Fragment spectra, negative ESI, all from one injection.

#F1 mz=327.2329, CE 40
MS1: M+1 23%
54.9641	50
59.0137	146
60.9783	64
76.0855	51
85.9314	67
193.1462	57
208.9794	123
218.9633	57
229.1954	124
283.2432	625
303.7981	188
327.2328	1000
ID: A weak lead: FA 22:6, C22H32O2, [M-H]-. A better scan would help confirm this. (p = 0.60). Observed at 10.9 min.
Peaks:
m/z 59.0137 C2H3O2-
m/z 229.1954 C17H25- loss of C5H6O2
m/z 283.2432 C21H31- loss of CO2
m/z 327.2328 C22H31O2- precursor

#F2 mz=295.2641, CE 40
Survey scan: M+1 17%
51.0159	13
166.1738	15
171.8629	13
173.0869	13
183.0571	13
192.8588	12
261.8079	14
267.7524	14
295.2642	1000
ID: Tentative composition C19H35O2-. Observed at 10.7 min.

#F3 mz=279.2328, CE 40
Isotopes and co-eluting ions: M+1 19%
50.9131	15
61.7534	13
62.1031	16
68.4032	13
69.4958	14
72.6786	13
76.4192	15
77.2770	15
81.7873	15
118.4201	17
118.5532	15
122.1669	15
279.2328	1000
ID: Tentative composition C18H31O2-. A better scan would help confirm this. Observed at 12.0 min.

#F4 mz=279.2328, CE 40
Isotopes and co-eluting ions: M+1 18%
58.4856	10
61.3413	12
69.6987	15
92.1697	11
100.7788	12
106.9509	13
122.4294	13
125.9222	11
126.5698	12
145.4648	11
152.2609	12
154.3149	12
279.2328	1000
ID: Ion formula C18H31O2-; adduct and structure open. A better scan would help confirm this. Observed at 11.2 min.

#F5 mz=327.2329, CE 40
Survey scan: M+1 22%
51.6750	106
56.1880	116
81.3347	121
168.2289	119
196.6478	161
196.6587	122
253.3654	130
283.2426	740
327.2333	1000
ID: Tentative composition C22H31O2-. A better scan would help confirm this. Observed at 12.5 min.

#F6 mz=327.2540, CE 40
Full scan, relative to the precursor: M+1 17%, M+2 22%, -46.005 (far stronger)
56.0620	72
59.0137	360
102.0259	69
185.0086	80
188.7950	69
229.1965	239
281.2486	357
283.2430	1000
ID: Ion formula C19H35O4-; adduct and structure open. Another ion of the same compound would help confirm this. Observed at 10.4 min.

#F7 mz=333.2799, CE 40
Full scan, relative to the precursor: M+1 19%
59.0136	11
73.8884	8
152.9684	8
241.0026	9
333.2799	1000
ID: Tentative composition C22H37O2-. Observed at 10.8 min.

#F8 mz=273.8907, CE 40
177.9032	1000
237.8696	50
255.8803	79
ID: Likely inorganic or metal-containing ion. (p = 0.80). Observed at 13.2 min.

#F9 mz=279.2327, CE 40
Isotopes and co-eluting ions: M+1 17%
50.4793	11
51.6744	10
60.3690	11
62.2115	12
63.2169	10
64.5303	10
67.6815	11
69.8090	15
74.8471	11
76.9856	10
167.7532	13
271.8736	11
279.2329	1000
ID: Tentative composition C18H31O2-. A better scan would help confirm this. Observed at 11.4 min.

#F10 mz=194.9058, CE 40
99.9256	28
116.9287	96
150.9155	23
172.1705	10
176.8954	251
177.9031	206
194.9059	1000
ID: Likely inorganic or metal-containing ion. (p = 0.80). Observed at 13.0 min.

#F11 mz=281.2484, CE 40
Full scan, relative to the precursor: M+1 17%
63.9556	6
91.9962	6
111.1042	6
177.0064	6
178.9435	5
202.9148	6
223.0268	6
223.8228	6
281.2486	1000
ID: Tentative composition C18H33O2-. Possibly formed in the source. Observed at 10.5 min.

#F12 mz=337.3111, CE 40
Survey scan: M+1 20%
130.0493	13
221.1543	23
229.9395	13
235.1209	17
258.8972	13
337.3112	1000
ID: Ion formula C22H41O2-; adduct and structure open. Observed at 11.8 min.

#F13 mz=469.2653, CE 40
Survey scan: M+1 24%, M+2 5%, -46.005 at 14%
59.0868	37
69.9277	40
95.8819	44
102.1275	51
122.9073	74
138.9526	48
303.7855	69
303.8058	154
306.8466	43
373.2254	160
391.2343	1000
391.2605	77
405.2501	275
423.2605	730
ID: Precursor loses CH2O2 to 423.2605, CH2O2 + H2O to 405.2501. Ranked ion formulas (unconfirmed): C22H37N4O7- (62% of fragment height). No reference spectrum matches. Observed at 10.4 min.

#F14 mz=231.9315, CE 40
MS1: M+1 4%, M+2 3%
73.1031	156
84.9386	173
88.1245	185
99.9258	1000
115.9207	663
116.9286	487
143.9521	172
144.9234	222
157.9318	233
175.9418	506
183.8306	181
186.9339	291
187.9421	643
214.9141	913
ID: Likely inorganic or metal-containing ion. (p = 0.80). Observed at 13.6 min.

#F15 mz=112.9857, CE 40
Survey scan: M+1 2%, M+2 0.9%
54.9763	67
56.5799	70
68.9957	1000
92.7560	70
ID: [M-H]- of C2HF3O2; best candidate, uncertain: Trifluoroacetic acid, O=C(O)C(F)(F)F. A better scan would help confirm this. (p = 0.54). Observed at 12.2 min.
Chance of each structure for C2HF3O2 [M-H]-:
Trifluoroacetic acid, O=C(O)C(F)(F)F, p=0.54
2,2-difluoro-2-hydroxyacetyl fluoride, O=C(F)C(O)(F)F, p=0.09
3,3,4-trifluorodioxetane, FC1OOC1(F)F, p=0.04
none of these, p=0.33
Peaks:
m/z 68.9957 CF3- loss of CO2

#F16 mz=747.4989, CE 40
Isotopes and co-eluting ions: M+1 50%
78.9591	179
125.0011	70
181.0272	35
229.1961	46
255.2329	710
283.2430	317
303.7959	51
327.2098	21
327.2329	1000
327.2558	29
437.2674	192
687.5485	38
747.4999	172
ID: Likely formula C43H73O8P ([M-H]-, ion C43H72O8P-). (p = 0.97). Observed at 12.8 min.
Chance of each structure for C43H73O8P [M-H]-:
CCC=CCC=CCC=CCC=CCC=CCC=CCCC(=O)OC(COC(=O)CCCCCCCCCCCCCCC)COP(=O)(O)OCC, p=0.30
CCC=CCC=CCC=CCC=CCC=CCCCC(=O)OC(COC(=O)CCCCCCCC=CCCCCCCCC)COP(=O)(O)OCC, p=0.12
CCC=CCC=CCC=CCC=CCC=CCC=CCCC(=O)OCC(COP(=O)(O)OCC)OC(=O)CCCCCCCCCCCCCCC (in silico), p=0.04
none of these, p=0.54
Peaks:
m/z 78.9591 O3P-
m/z 125.0011 C2H6O4P-
m/z 229.1961 C17H25-
m/z 255.2329 C16H31O2-
m/z 283.2430 C21H31-
m/z 327.2329 C22H31O2-
m/z 437.2674 C21H42O7P-
m/z 747.4999 C43H72O8P- precursor

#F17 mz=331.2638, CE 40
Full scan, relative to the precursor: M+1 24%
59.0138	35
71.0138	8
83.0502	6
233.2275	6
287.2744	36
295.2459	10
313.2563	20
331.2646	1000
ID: A weak lead: FA 22:4, C22H36O2, [M-H]-. (p = 0.56). Observed at 10.4 min.
Peaks:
m/z 59.0138 C2H3O2-
m/z 71.0138 C3H3O2-
m/z 83.0502 C5H7O-
m/z 233.2275 C17H29- loss of C5H6O2
m/z 287.2744 C21H35- loss of CO2
m/z 331.2646 C22H35O2- precursor

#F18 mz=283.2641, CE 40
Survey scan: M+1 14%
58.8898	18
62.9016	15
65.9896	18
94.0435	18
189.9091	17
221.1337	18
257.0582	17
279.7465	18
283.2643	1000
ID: Tentative composition C18H35O2-. Observed at 10.9 min.

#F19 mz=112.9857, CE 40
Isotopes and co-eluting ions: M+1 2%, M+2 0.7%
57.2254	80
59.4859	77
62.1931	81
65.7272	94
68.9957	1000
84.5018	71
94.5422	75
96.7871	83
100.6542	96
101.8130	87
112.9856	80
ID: Likely Trifluoroacetic acid, O=C(O)C(F)(F)F (C2HF3O2, [M-H]-). A better scan would help confirm this. (p = 0.78). Observed at 11.3 min.
Chance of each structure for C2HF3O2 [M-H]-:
Trifluoroacetic acid, O=C(O)C(F)(F)F, p=0.78
none of these, p=0.22
Peaks:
m/z 68.9957 CF3- loss of CO2
m/z 112.9856 C2F3O2- precursor

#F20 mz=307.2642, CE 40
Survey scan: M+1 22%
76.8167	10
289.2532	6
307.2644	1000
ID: Tentative composition C20H35O2-. A better scan would help confirm this. Observed at 10.6 min.

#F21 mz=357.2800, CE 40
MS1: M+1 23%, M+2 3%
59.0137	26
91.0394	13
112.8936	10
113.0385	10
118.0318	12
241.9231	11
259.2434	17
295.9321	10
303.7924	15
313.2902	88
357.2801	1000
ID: A weak lead: FA 24:5, C24H38O2, [M-H]-. A better scan would help confirm this. (p = 0.55). Observed at 10.6 min.
Peaks:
m/z 59.0137 C2H3O2-
m/z 259.2434 C19H31- loss of C5H6O2
m/z 313.2902 C23H37- loss of CO2
m/z 357.2801 C24H37O2- precursor

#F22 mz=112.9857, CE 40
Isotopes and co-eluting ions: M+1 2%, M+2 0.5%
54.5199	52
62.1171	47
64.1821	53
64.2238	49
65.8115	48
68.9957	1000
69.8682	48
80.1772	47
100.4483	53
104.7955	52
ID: Likely formula C2HF3O2 ([M-H]-, ion C2F3O2-). Likely class: Carboxylic acids and derivatives. A better scan would help confirm this. (p = 0.91). Observed at 10.9 min.
Chance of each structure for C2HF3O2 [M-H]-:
Trifluoroacetic acid, O=C(O)C(F)(F)F, p=0.47
2,2-difluoro-2-hydroxyacetyl fluoride, O=C(F)C(O)(F)F, p=0.09
3,3,4-trifluorodioxetane, FC1OOC1(F)F, p=0.04
none of these, p=0.40
Peaks:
m/z 68.9957 CF3- loss of CO2

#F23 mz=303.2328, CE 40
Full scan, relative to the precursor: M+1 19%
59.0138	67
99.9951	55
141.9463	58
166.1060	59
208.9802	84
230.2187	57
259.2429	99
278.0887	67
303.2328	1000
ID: Tentative composition C20H31O2-. Observed at 11.4 min.

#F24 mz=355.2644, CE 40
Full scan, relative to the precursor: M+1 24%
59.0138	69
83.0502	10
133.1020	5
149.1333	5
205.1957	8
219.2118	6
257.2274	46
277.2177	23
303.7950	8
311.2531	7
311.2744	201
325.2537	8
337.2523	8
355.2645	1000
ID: A weak lead: FA 24:6, C24H36O2, [M-H]-. (p = 0.61). Observed at 10.3 min.
Peaks:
m/z 59.0138 C2H3O2-
m/z 83.0502 C5H7O-
m/z 205.1957 C15H25-
m/z 257.2274 C19H29- loss of C5H6O2
m/z 277.2177 C18H29O2- loss of C6H6
m/z 311.2744 C23H35- loss of CO2
m/z 337.2523 C24H33O- loss of H2O
m/z 355.2645 C24H35O2- precursor

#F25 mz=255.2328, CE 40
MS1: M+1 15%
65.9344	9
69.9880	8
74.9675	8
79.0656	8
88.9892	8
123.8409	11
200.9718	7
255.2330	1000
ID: Tentative composition C16H31O2-. Possibly formed in the source. Observed at 10.4 min.

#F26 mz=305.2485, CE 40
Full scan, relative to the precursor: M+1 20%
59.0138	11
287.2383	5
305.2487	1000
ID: Likely formula C20H34O2 ([M-H]-, ion C20H33O2-). (p = 0.86). Observed at 10.3 min.
Peaks:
m/z 59.0138 C2H3O2-
m/z 287.2383 C20H31O- loss of H2O
m/z 305.2487 C20H33O2- precursor

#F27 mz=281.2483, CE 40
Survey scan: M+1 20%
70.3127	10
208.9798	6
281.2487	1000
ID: Tentative composition C18H33O2-. A better scan would help confirm this. Observed at 10.4 min.

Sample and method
Organism: Homo sapiens
MS platform: Thermo Q Exactive HF-X Orbitrap
Sample metadata: treatment: beta-glucan plus physiologic carbon sources; method: reversed phase C18, negative mode; material: monocytes (cultured cells); sample source: Cultured cells; chromatography: Reversed phase; ACQUITY UPLC BEH C18 (100 x 2.1mm,1.7um)
Project: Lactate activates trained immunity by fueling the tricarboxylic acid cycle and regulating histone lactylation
